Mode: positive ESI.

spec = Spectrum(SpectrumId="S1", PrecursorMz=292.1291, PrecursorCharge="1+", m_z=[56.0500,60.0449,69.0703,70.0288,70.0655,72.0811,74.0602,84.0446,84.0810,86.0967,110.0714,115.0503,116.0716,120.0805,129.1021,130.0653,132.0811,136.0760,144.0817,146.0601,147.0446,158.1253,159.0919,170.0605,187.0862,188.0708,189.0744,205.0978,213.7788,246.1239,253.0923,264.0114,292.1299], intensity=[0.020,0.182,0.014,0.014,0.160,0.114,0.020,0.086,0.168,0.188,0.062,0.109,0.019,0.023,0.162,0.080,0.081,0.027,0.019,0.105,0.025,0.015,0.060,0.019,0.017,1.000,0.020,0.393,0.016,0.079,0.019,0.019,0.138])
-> [M+H]+ of C14H17N3O4; probably NC(CO)C(=O)NC(Cc1c[nH]c2ccccc12)C(=O)O or a near isomer. Retention time: 84 s.
Peak assignments: m/z 60.0449 C2H6NO+; m/z 70.0655 C4H8N+; m/z 72.0811 C4H10N+; m/z 84.0446 C4H6NO+; m/z 84.0810 C5H10N+; m/z 86.0967 C5H12N+; m/z 110.0714 C5H8N3+; m/z 115.0503 C4H7N2O2+; m/z 130.0653 C9H8N+; m/z 132.0811 C9H10N+; m/z 146.0601 C9H8NO+; m/z 159.0919 C10H11N2+; m/z 188.0708 C11H10NO2+; m/z 205.0978 C11H13N2O2+; m/z 246.1239 C13H16N3O2+; m/z 292.1299 C14H18N3O4+ precursor
Possible structures for C14H17N3O4 [M+H]+ (probability): 0.73 NC(CO)C(=O)NC(Cc1c[nH]c2ccccc12)C(=O)O; 0.27 none of these

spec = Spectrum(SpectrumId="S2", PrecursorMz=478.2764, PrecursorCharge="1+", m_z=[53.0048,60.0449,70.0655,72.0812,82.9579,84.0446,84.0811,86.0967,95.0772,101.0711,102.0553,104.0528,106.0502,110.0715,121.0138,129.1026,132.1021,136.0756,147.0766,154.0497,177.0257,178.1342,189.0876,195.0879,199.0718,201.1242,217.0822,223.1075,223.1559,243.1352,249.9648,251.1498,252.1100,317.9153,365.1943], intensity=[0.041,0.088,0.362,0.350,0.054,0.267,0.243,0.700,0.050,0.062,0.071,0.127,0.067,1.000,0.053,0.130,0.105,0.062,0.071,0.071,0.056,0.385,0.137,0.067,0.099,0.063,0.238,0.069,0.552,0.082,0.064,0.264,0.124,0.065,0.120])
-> Tentative composition C21H40N3O9+. The call may need more than this one scan. Retention time: 83 s.
Peak assignments: m/z 60.0449 C2H6NO+; m/z 70.0655 C4H8N+; m/z 72.0812 C4H10N+; m/z 84.0446 C4H6NO+; m/z 84.0811 C5H10N+; m/z 86.0967 C5H12N+; m/z 101.0711 C4H9N2O+; m/z 102.0553 C4H8NO2+; m/z 106.0502 C3H8NO3+; m/z 110.0715 C5H8N3+; m/z 121.0138 C3H5O5+; m/z 132.1021 C6H14NO2+; m/z 136.0756 C8H10NO+; m/z 147.0766 C5H11N2O3+; m/z 154.0497 C7H8NO3+; m/z 178.1342 C10H16N3+; m/z 189.0876 C7H13N2O4+; m/z 199.0718 C8H11N2O4+; m/z 201.1242 C9H17N2O3+; m/z 217.0822 C8H13N2O5+; m/z 223.1075 C11H15N2O3+; m/z 243.1352 C11H19N2O4+; m/z 251.1498 C11H23O6+; m/z 252.1100 C12H16N2O4+•; m/z 365.1943 C18H27N3O5+•

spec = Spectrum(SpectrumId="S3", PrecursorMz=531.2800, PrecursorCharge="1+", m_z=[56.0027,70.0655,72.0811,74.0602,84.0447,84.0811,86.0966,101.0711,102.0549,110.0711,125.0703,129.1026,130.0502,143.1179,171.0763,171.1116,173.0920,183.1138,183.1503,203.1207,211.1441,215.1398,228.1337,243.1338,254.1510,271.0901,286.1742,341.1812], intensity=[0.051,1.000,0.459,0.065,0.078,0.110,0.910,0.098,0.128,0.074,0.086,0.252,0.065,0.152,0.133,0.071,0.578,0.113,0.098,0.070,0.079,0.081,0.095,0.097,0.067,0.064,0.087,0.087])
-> Small ions: 173.0920 C7H13N2O3+, 171.0763 C7H11N2O3+, 130.0502 C5H8NO3+, 110.0711 C5H8N3+, 102.0549 C4H8NO2+, 101.0711 C4H9N2O+, 86.0966 C5H12N+, 84.0811 C5H10N+, 84.0447 C4H6NO+, 74.0602 C3H8NO+, 72.0811 C4H10N+, 70.0655 C4H8N+. Often a marker: 86.0966 (leucine or isoleucine immonium), 70.0655 (proline immonium); isomers are possible. Formula: undetermined. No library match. Retention time: 82 s.

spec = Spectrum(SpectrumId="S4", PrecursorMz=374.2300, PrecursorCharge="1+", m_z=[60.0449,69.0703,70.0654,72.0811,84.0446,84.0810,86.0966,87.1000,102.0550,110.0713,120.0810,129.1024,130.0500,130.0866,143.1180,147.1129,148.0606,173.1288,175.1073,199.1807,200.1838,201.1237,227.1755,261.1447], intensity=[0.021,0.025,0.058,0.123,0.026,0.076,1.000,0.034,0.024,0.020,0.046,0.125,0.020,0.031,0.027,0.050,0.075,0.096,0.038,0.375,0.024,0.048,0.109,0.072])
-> [M+H]+ of C17H31N3O6; a weak lead is Ile-Ile-Glu, CCC(C)C(N)C(=O)NC(C(=O)NC(CCC(=O)O)C(=O)O)C(C)CC or something close to it. Retention time: 85 s.
Peak assignments: m/z 70.0654 C4H8N+; m/z 72.0811 C4H10N+; m/z 84.0810 C5H10N+; m/z 86.0966 C5H12N+; m/z 120.0810 C8H10N+; m/z 147.1129 C6H15N2O2+; m/z 148.0606 C5H10NO4+; m/z 173.1288 C8H17N2O2+; m/z 199.1807 C11H23N2O+; m/z 201.1237 C9H17N2O3+; m/z 227.1755 C12H23N2O2+; m/z 261.1447 C11H21N2O5+
Possible structures for C17H31N3O6 [M+H]+ (probability): 0.16 Ile-Ile-Glu, CCC(C)C(N)C(=O)NC(C(=O)NC(CCC(=O)O)C(=O)O)C(C)CC; 0.10 Leu-Leu-Glu, CC(C)CC(N)C(=O)NC(CC(C)C)C(=O)NC(CCC(=O)O)C(=O)O; 0.07 Ile-Leu-Glu, CCC(C)C(N)C(=O)NC(CC(C)C)C(=O)NC(CCC(=O)O)C(=O)O; 0.05 Leu-Ile-Glu, CCC(C)C(NC(=O)C(N)CC(C)C)C(=O)NC(CCC(=O)O)C(=O)O; 0.62 none of these

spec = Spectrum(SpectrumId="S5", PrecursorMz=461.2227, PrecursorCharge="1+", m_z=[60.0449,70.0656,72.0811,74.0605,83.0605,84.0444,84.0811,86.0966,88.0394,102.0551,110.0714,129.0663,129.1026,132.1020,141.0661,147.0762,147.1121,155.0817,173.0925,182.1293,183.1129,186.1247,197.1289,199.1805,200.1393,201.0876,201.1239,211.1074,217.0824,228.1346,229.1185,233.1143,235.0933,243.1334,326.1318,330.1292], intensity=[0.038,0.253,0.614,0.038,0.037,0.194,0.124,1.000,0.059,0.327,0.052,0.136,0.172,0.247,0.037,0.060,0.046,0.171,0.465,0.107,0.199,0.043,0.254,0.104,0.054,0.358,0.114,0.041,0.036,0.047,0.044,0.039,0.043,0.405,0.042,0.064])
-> Ion C19H33N4O9+, likely [M+H]+ of C19H32N4O9; structure open. A better scan would help confirm this. Retention time: 86 s.
Peak assignments: m/z 70.0656 C4H8N+; m/z 72.0811 C4H10N+; m/z 84.0444 C4H6NO+; m/z 84.0811 C5H10N+; m/z 86.0966 C5H12N+; m/z 88.0394 C3H6NO2+; m/z 102.0551 C4H8NO2+; m/z 110.0714 C5H8N3+; m/z 129.0663 C5H9N2O2+; m/z 132.1020 C6H14NO2+; m/z 147.0762 C5H11N2O3+; m/z 147.1121 C6H15N2O2+; m/z 155.0817 C7H11N2O2+; m/z 173.0925 C7H13N2O3+; m/z 182.1293 C9H16N3O+; m/z 183.1129 C9H15N2O2+; m/z 186.1247 C8H16N3O2+; m/z 197.1289 C10H17N2O2+; m/z 199.1805 C11H23N2O+; m/z 200.1393 C9H18N3O2+; m/z 201.0876 C8H13N2O4+; m/z 201.1239 C9H17N2O3+; m/z 211.1074 C10H15N2O3+; m/z 228.1346 C10H18N3O3+; m/z 229.1185 C10H17N2O4+; m/z 235.0933 C8H15N2O6+; m/z 243.1334 C11H19N2O4+; m/z 330.1292 C13H20N3O7+

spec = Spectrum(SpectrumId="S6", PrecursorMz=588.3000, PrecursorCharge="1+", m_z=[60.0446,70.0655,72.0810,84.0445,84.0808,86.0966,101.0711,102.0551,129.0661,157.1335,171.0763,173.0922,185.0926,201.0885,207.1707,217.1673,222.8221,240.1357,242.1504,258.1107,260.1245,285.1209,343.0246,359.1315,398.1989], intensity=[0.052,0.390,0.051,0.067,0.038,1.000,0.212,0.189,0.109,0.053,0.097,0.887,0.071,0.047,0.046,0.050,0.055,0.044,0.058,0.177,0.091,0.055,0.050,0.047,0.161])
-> Small ions: 173.0922 C7H13N2O3+, 171.0763 C7H11N2O3+, 129.0661 C5H9N2O2+, 102.0551 C4H8NO2+, 101.0711 C4H9N2O+, 86.0966 C5H12N+, 84.0445 C4H6NO+, 72.0810 C4H10N+, 70.0655 C4H8N+, 60.0446 C2H6NO+. Often a marker: 86.0966 (leucine or isoleucine immonium), 70.0655 (proline immonium); isomers are possible. Formula: undetermined. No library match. Retention time: 86 s.

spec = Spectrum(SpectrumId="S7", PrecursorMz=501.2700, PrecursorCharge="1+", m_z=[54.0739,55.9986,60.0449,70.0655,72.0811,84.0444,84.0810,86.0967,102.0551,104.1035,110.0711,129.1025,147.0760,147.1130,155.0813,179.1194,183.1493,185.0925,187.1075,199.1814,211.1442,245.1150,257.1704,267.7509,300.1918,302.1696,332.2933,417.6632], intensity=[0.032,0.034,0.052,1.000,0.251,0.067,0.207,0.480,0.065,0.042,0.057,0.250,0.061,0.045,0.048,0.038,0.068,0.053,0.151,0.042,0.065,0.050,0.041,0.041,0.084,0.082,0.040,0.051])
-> Small ions: 147.0760 C5H11N2O3+, 110.0711 C5H8N3+, 102.0551 C4H8NO2+, 86.0967 C5H12N+, 84.0810 C5H10N+, 84.0444 C4H6NO+, 72.0811 C4H10N+, 70.0655 C4H8N+, 60.0449 C2H6NO+. Often a marker: 86.0967 (leucine or isoleucine immonium), 84.0810 (lysine or pipecolate immonium), 70.0655 (proline immonium); isomers are possible. Formula: undetermined. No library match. Retention time: 86 s.

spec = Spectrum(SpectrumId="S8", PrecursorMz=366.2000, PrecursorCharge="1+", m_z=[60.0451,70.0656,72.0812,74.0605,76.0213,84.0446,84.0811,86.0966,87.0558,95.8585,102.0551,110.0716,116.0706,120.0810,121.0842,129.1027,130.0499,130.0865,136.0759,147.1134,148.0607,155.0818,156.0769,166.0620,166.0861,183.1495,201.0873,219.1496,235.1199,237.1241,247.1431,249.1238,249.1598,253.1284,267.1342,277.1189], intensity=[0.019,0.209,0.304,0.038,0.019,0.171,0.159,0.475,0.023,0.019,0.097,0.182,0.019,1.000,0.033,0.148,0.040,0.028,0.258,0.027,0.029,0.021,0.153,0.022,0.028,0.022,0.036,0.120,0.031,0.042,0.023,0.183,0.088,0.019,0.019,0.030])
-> Tentative composition C16H29N3NaO5+. Another ion of the same compound would help confirm this. Retention time: 84 s.
Peak assignments: m/z 70.0656 C4H8N+; m/z 72.0812 C4H10N+; m/z 84.0446 C4H6NO+; m/z 84.0811 C5H10N+; m/z 86.0966 C5H12N+; m/z 102.0551 C4H8NO2+; m/z 110.0716 C5H8N3+; m/z 120.0810 C8H10N+; m/z 130.0499 C5H8NO3+; m/z 136.0759 C8H10NO+; m/z 156.0769 C6H10N3O2+; m/z 219.1496 C13H19N2O+; m/z 237.1241 C12H17N2O3+; m/z 249.1238 C13H17N2O3+; m/z 249.1598 C14H21N2O2+

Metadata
Sample origin: Mus musculus
Mass spectrometer: Q Exactive
This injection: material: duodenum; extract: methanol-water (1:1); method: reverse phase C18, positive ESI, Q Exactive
Title: ABX 3D Mouse Plates 1-16
